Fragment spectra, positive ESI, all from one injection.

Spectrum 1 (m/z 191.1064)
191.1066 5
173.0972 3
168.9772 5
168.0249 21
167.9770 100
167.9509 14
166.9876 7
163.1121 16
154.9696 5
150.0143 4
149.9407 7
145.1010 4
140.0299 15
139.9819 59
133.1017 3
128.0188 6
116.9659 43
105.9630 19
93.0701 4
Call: Tentative composition C12H15O2+. Much of the strong signal is not assigned to this ion. Retention time: 3.5 min.

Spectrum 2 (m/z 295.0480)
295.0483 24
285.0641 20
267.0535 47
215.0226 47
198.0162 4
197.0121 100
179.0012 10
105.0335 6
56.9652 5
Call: Reads as metal adduct ion. Retention time: 3.4 min.

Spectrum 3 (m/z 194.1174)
194.1175 100 C11H16NO2+ (precursor)
143.0177 3
138.0663 4
135.0440 55 C8H7O2+ (C3H9N lost)
111.9682 3
89.0599 3
58.0656 17 C3H8N+
Call: Tentatively (4-carboxyphenyl)methyl-trimethylazanium, C[N+](C)(C)Cc1ccc(C(=O)O)cc1 or a related isomer (C11H16NO2, [M]+). Retention time: 3.6 min.
Possible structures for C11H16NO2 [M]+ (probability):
  (4-carboxyphenyl)methyl-trimethylazanium, C[N+](C)(C)Cc1ccc(C(=O)O)cc1 0.48
  (3-carboxyphenyl)methyl-trimethylazanium, C[N+](C)(C)Cc1cccc(C(=O)O)c1 0.06
  none of these 0.46

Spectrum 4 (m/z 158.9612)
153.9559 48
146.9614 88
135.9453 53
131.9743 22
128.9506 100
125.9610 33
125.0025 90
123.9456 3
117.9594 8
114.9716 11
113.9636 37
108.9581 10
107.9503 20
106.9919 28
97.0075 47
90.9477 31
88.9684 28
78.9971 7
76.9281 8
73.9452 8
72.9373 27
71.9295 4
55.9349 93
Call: Reads as inorganic or metal-containing ion. Retention time: 3.6 min.

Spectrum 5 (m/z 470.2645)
470.2640 95 C26H36N3O5+ (precursor)
445.7123 5
346.1830 7
345.1804 100 C19H25N2O4+
301.1526 7
180.1026 8 C10H14NO2+
178.0870 6 C10H12NO2+
166.0867 18 C9H12NO2+
126.0913 8 C7H12NO+
83.0854 6 C6H11+
77.0973 5
67.0393 4
60.8932 4
55.0545 4
Call: Tentative composition C26H36N3O5+. May be an in-source fragment. Retention time: 3.7 min.

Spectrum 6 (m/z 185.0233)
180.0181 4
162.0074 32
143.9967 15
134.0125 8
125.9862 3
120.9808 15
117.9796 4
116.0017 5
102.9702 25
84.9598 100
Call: Reads as calcium adduct ion (CaC5H9N2O3+). Retention time: 3.8 min.

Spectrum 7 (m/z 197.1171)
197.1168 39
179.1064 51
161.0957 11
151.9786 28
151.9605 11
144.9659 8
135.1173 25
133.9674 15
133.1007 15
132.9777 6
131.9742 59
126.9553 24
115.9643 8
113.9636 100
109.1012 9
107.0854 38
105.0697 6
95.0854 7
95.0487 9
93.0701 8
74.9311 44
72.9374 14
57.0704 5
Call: Composition C11H17O3+; not identified further. Much of the strong signal is not assigned to this ion. Retention time: 3.7 min.

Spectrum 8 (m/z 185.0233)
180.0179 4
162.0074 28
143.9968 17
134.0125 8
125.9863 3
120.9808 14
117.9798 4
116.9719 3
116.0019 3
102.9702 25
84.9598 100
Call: Reads as calcium adduct ion (CaC5H9N2O3+). Retention time: 3.3 min.

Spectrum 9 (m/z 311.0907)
283.0260 40
265.0159 12
251.0699 85 C16H11O3+ (C2H4O2 lost)
238.9995 9
237.0909 11 C16H13O2+ (C2H2O3 lost)
223.0753 72 C15H11O2+ (C3H4O3 lost)
212.9839 25
150.9839 26
147.0439 34 C9H7O2+
141.9177 6
106.0367 9
105.0335 100 C7H5O+
Call: C18H15O5+; most likely C18H14O5 as [M+H]+. No structure assigned. Retention time: 3.4 min.

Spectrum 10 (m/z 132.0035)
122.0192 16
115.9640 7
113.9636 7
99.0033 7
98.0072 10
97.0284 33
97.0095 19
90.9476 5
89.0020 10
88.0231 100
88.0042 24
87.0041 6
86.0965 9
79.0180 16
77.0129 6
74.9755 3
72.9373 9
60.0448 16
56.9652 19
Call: No confident match or formula. Retention time: 3.6 min.

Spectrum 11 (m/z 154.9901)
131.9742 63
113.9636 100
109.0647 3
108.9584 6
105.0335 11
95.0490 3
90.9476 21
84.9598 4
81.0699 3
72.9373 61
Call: Reads as inorganic or metal-containing ion. Retention time: 3.3 min.

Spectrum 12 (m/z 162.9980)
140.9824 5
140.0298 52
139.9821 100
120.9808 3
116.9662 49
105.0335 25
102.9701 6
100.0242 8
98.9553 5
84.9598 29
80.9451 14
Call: Reads as inorganic or metal-containing ion. Retention time: 3.8 min.

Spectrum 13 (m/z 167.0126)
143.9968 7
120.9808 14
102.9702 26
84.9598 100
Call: Reads as inorganic or metal-containing ion. Retention time: 3.6 min.

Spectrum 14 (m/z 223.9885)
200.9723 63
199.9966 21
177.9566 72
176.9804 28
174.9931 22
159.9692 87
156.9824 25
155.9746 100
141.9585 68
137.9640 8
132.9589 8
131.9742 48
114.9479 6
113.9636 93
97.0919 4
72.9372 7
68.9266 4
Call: Reads as inorganic or metal-containing ion. Retention time: 3.7 min.

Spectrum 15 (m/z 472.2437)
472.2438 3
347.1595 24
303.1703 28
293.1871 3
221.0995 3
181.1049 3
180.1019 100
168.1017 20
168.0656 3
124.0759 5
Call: Candidate ion formulas, none certain: C25H34N3O6+ 0.51. The first would be C25H33N3O6 as [M+H]+. Assuming C25H34N3O6+: peaks explained: 347.1595 C18H23N2O5+, 303.1703 C17H23N2O3+, 180.1019 C10H14NO2+, 168.1017 C9H14NO2+, 124.0759 C7H10NO+. Retention time: 3.8 min.

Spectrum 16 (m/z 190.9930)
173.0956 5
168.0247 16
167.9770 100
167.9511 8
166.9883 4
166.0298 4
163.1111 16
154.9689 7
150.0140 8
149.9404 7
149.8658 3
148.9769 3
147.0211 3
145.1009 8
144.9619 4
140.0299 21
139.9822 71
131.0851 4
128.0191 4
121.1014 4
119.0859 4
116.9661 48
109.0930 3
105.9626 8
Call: Reads as inorganic or metal-containing ion. Retention time: 3.5 min.

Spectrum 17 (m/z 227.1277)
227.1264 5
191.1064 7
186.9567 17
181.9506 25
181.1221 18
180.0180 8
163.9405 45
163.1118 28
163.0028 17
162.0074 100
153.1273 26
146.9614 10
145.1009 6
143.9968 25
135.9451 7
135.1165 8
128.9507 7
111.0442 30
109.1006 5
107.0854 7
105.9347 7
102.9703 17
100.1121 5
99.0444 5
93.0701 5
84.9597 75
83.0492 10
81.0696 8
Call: Tentative composition C12H19O4+. Much of the strong signal is not assigned to this ion. Retention time: 3.5 min.

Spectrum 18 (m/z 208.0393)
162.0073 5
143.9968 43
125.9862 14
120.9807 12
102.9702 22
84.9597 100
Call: Reads as calcium adduct ion (CaC7H10N3O2+). Retention time: 3.5 min.

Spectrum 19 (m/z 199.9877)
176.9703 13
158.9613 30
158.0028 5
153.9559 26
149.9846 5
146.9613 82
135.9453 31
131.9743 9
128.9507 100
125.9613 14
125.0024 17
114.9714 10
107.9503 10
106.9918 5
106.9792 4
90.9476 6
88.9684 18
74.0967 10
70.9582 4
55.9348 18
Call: Reads as inorganic or metal-containing ion. Retention time: 3.7 min.

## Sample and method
Organism: Homo sapiens
Instrument: Q Exactive
Dose: 50 mg feces
Method: C18 RP-UHPLC Q Exactive positive
Material: feces
Dilution factor: DF100
Dataset: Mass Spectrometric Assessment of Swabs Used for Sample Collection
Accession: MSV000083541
